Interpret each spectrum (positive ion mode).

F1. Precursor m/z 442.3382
strong (>30%): 117.091 [C6H13O2+] 175.133 [C9H19O3+]
medium (5-30%): 233.175 [C12H25O4+] 425.311 [C21H45O8+ loss of NH3] 118.094 115.076 [C6H11O2+] 251.189 177.055
weak (<5%): 99.081 176.136 101.097 426.313
Interpretation: [M+NH4]+ of C21H44O8, probably PPG (7), CC(O)COC(C)COC(C)COC(C)COC(C)COC(C)COC(C)CO. Class: Organooxygen compounds. It comes off at 210 s.
Ranked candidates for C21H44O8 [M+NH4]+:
  75% PPG (7), CC(O)COC(C)COC(C)COC(C)COC(C)COC(C)COC(C)CO
  4% CC(O)COCC(C)OCC(C)OCC(C)OCC(C)OCC(C)OCC(C)O
  21% not listed

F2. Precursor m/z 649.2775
strong (>30%): 367.118 [C21H19O6+] 335.091 [C20H15O5+] 201.055 [C12H9O3+] 177.055 [C10H9O3+] 303.065 [C19H11O4+] 293.211 [C18H29O3+] 167.071 [C9H11O3+]
medium (5-30%): 213.055 [C13H9O3+] 368.122 231.065 [C13H11O4+] 336.095 355.118 [C20H19O6+] 320.068 [C19H12O5+•] 193.064 [C14H9O+] 147.044 [C9H7O2+] 151.112 [C10H15O+] 145.029 [C9H5O2+] 322.106 [C19H16NO4+] 304.069 202.058 307.096 [C19H15O4+] 385.129 [C21H21O7+] 176.038 155.070 [C8H11O3+] 265.159 [C19H21O+] 292.074 473.239 447.350
Interpretation: Ion C35H41N2O10+, likely [M+H]+ of C35H40N2O10; structure open. It comes off at 210 s.
Ranked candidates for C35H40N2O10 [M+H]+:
  10% COc1cc(C=CC(=O)NCCCCNC(=O)C=Cc2cc(OC)c3c(c2)C(CO)C(c2cc(OC)c(O)c(OC)c2)O3)ccc1O (in silico)
  90% not listed

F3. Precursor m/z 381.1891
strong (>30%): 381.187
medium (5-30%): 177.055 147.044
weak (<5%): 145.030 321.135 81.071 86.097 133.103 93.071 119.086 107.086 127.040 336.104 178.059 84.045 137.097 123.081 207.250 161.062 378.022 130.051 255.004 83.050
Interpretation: Small ions: 137.097 C9H13O+, 123.081 C8H11O+, 119.086 C9H11+, 107.086 C8H11+, 93.071 C7H9+, 86.097 C5H12N+, 84.045 C4H6NO+, 83.050 C5H7O+, 81.071 C6H9+. It comes off at 208 s.

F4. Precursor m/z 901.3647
strong (>30%): 901.364 [precursor]
medium (5-30%): 147.044 [C9H7O2+] 177.055 [C10H9O3+] 595.207
weak (<5%): 487.184 204.102 [C12H14NO2+] 207.066 162.055 [C9H8NO2+] 199.037 [C10H8NaO3+] 146.060 [C9H8NO+] 596.209 127.041 331.063 131.051 109.030 175.041 419.166 637.231 167.073 [C12H9N+•] 287.141 148.050 345.079 609.232 885.353 397.133 145.030 137.070 [C7H9N2O+] 181.051
Interpretation: Best ion formula, uncertain: C48H54N4NaO12+. Another ion of the same compound would help confirm this. It comes off at 209 s.

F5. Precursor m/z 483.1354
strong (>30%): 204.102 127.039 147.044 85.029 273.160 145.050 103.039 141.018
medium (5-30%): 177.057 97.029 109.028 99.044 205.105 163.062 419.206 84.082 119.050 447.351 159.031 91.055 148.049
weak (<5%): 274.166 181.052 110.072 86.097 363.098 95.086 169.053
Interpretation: Small ions: 103.039 C4H7O3+, 91.055 C7H7+, 85.029 C4H5O2+, 84.082 C5H10N+. It comes off at 209 s.

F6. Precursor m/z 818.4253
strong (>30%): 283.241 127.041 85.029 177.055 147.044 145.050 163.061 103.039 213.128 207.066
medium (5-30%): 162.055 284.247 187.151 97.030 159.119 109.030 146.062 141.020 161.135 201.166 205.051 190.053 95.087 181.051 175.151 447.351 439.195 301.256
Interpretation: Small ions: 103.039 C4H7O3+, 95.087 C7H11+, 85.029 C4H5O2+. It comes off at 209 s.

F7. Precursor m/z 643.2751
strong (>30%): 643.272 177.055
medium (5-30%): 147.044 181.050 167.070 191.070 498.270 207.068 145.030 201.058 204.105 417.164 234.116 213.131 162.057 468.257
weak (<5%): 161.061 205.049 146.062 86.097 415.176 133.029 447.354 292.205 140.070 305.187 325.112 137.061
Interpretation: Small ions: 86.097 C5H12N+. It comes off at 208 s.

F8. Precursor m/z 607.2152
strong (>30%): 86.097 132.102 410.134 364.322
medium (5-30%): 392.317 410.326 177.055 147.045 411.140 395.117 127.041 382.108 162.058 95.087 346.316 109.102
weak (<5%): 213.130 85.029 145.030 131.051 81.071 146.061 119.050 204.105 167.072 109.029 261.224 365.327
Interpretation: Small ions: 109.102 C8H13+, 86.097 C5H12N+. It comes off at 210 s.

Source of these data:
Organism or sample type: Zea mays
Instrument: Q-Exactive
Preparation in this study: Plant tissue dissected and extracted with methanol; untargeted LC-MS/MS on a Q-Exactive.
Material: corn plant tissue
Treatment: untreated control
Extract: methanol
Data set: Corn-Bacillus Interaction V
